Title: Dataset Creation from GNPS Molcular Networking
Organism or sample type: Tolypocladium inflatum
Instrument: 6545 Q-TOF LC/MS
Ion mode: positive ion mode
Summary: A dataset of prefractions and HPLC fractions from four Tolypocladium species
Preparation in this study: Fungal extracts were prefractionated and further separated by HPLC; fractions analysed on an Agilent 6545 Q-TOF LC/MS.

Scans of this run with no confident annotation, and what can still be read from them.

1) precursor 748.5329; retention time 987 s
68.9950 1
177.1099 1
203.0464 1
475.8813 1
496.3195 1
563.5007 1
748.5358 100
Ion formula probably C41H75NNaO9+. This ion alone may not settle the call.

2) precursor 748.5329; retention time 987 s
57.0340 1 C3H5O+
86.0962 1 C5H12N+
114.1167 1
301.2476 1
318.2422 1 C20H32NO2+
404.2766 1 C22H39NNaO4+
496.3235 2 C25H47NNaO7+
586.4839 1 C37H64NO4+
587.4835 1
748.5361 100 precursor
A weak lead: HexCer 35:3;O3, C41H75NO9, [M+Na]+. This ion alone may not settle the call.

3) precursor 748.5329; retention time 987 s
71.0877 17
83.0864 16 C6H11+
95.0851 16 C7H11+
113.0217 17 C3H6NaO3+
156.0369 16
185.0428 14 C6H10NaO5+
318.2414 53 C20H32NO2+
496.3252 48
525.3261 19
748.5368 100 precursor
Ion formula probably C41H75NNaO9+. This ion alone may not settle the call.

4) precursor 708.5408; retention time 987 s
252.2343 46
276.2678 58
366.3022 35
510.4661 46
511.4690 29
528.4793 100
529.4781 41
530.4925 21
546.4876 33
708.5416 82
Composition C41H74NO8+; not identified further.

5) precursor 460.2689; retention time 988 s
65.0396 8
70.0350 12
79.0533 25 C6H7+
81.0326 9 C5H5O+
83.0476 17
91.0537 54 C7H7+
103.0547 11 C8H7+
107.0859 77 C8H11+
119.0853 100 C9H11+
120.0883 11
Ion formula probably C26H38NO6+. This scan alone may not settle the call.

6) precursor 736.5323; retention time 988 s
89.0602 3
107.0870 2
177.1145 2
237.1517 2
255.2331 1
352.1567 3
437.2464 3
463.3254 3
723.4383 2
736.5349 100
Ion formula probably C40H75NNaO9+. This scan alone may not settle the call.

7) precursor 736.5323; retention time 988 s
59.0480 47
84.0811 100 C5H10N+
93.0698 74 C7H9+
103.0374 45
194.0494 40
203.0547 50 C8H11O6+
295.1419 70 C15H21NO5+•
439.2065 60
482.3156 84
736.5305 94 precursor
A weak lead: HexCer 34:2;O3, C40H75NO9, [M+Na]+. This scan alone may not settle the call.

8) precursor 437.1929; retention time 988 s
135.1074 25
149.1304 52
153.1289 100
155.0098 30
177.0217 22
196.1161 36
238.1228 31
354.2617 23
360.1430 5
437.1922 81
Ion formula probably C24H30NaO6+. This scan alone may not settle the call. Some main peaks are unassigned, so the spectrum may be mixed.

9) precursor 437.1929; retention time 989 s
57.0704 10 C4H9+
69.0701 75 C5H9+
89.0582 60
109.0988 43
191.0842 10
238.0959 100 C14H15NaO2+•
238.1268 9
301.1679 11
303.1054 5
437.1955 48 precursor
Ion formula probably C24H30NaO6+. This scan alone may not settle the call.

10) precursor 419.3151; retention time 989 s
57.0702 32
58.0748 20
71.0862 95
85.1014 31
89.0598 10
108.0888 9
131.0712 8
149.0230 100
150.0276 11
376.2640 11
Fragments with one fitting formula: 89.0598 C4H9O2+, 85.1014 C6H13+, 57.0702 C4H9+. Formula: undetermined. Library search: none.

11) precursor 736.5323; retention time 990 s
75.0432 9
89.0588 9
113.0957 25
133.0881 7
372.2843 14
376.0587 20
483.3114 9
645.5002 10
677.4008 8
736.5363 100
Fragments with one fitting formula: 113.0957 C7H13O+. Formula: undetermined. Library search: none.

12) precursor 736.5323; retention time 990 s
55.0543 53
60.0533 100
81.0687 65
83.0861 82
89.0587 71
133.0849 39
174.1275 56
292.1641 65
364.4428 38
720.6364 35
Fragments with one fitting formula: 174.1275 C12H16N+, 55.0543 C4H7+. Formula: undetermined. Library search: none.

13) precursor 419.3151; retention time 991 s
57.0700 100 C4H9+
58.0748 10
65.0387 19 C5H5+
71.0858 33 C5H11+
72.0888 16
93.0335 17 C6H5O+
111.0781 11
121.0269 26
149.0222 68 C8H5O3+
262.0800 15
Ion C26H43O4+, likely [M+H]+ of C26H42O4; structure open. Likely class: Benzene and substituted derivatives. This scan alone may not settle the call.
Possible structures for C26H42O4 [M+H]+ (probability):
  Diisononyl phthalate, CC(C)CCCCCCOC(=O)c1ccccc1C(=O)OCCCCCCC(C)C (0.30)
  Bis(3,5,5-trimethylhexyl) phthalate, CC(CCOC(=O)c1ccccc1C(=O)OCCC(C)CC(C)(C)C)CC(C)(C)C (0.06)
  Octyl decyl phthalate, CCCCCCCCCCOC(=O)c1ccccc1C(=O)OCCCCCCCC (0.05)
  Dinonyl phthalate, CCCCCCCCCOC(=O)c1ccccc1C(=O)OCCCCCCCCC (0.03)
  CC(C)CCCCCCCOC(=O)c1ccccc1C(=O)OCCCCCC(C)C (0.03)
  none of these (0.53)

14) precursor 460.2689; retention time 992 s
53.0384 9 C4H5+
55.0178 16 C3H3O+
57.0702 11 C4H9+
69.0341 14 C4H5O+
91.0531 16
92.0572 20
107.0849 44 C8H11+
117.0715 8
119.0848 100 C9H11+
136.0831 11
Ion formula probably C26H38NO6+. This scan alone may not settle the call.

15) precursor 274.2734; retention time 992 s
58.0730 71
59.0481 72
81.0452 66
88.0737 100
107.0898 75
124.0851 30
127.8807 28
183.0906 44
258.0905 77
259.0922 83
Ion formula probably C16H36NO2+. Some main peaks are unassigned, so the spectrum may be mixed.
